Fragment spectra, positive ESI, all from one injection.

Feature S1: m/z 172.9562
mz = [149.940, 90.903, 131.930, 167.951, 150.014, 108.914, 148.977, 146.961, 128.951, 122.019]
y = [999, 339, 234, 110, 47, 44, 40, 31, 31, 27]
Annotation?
Likely inorganic or metal-containing ion. (p = 0.80). Retention time: 21 s.

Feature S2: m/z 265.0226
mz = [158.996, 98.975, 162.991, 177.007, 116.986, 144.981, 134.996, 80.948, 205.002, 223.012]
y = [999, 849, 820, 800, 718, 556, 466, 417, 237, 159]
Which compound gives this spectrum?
Probably not a sample metabolite as such: calcium adduct ion, CaC7H13O8+. (p = 0.92). Retention time: 21 s.

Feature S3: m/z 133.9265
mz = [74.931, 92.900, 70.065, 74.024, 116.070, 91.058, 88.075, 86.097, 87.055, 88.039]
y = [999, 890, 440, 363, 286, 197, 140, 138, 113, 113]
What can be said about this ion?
Likely inorganic or metal-containing ion. A better scan would help confirm this. (p = 0.78). Retention time: 22 s.

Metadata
Source: Homo sapiens
Instrument: Q Exactive
Preparation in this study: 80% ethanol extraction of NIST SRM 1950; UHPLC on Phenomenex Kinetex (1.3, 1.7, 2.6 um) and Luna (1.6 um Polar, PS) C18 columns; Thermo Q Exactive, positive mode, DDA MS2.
Material: serum (NIST SRM 1950)
Dose: dilution factor 25
Method: Luna 1.6 um C18 Polar
Extract: 80% ethanol
Study: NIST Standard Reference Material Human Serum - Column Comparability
Tags: GNPS, NIST, Serum, Chromatography
MassIVE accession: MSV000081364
